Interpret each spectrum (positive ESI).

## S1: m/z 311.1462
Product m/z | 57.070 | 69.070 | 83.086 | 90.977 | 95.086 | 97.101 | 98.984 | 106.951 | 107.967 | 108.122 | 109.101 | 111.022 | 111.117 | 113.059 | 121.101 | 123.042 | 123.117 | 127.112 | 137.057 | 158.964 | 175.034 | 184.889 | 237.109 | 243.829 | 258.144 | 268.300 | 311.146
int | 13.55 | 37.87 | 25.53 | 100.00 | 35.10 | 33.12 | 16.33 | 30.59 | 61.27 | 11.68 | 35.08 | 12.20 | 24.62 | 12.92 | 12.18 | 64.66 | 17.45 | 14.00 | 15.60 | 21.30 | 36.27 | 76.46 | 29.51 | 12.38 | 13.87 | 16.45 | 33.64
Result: Best ion formula, uncertain: C14H24NaO6+. This spectrum alone may not be enough to confirm it. Observed at 6.5 min.
Assigned peaks: 311.146: C14H24NaO6+ precursor; 237.109: C11H18NaO4+ (C3H6O2 lost); 137.057: C6H10NaO2+; 127.112: C8H15O+; 123.117: C9H15+; 123.042: C5H8NaO2+; 121.101: C9H13+; 113.059: C6H9O2+; 111.117: C8H15+; 109.101: C8H13+; 97.101: C7H13+; 95.086: C7H11+; 83.086: C6H11+; 69.070: C5H9+; 57.070: C4H9+

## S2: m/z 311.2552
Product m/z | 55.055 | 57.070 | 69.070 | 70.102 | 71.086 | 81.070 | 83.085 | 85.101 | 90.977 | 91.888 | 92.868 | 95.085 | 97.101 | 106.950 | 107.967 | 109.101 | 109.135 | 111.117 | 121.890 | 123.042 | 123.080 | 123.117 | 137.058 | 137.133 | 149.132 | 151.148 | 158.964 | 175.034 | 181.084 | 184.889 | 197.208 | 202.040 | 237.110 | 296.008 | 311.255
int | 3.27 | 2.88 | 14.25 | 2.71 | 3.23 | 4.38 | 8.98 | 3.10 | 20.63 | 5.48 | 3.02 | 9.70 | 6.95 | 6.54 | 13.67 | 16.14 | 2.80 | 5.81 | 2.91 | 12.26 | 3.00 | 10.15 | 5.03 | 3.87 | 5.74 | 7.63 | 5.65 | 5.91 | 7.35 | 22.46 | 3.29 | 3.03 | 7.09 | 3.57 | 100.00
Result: C17H36NaO3+; most likely C17H36O3 as [M+Na]+. No structure assigned. Likely class: Organooxygen compounds. Another ion of the same compound would help confirm this. Observed at 6.4 min.
Assigned peaks: 311.255: C17H36NaO3+ precursor; 151.148: C11H19+; 149.132: C11H17+; 137.133: C10H17+; 123.117: C9H15+; 111.117: C8H15+; 109.101: C8H13+; 97.101: C7H13+; 95.085: C7H11+; 85.101: C6H13+; 83.085: C6H11+; 81.070: C6H9+; 71.086: C5H11+; 69.070: C5H9+; 57.070: C4H9+; 55.055: C4H7+

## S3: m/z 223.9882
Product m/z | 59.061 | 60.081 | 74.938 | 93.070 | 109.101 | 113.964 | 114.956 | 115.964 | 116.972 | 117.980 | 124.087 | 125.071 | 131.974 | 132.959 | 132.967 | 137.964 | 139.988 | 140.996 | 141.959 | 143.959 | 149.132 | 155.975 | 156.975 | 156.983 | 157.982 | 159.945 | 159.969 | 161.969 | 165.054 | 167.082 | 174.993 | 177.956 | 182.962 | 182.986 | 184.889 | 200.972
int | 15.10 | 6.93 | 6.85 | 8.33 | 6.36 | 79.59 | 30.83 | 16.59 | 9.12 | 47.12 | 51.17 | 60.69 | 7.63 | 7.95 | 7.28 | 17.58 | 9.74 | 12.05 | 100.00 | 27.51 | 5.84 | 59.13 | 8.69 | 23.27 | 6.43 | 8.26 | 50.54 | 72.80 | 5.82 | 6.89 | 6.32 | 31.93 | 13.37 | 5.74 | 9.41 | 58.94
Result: Likely inorganic or metal-containing ion. Observed at 6.5 min.

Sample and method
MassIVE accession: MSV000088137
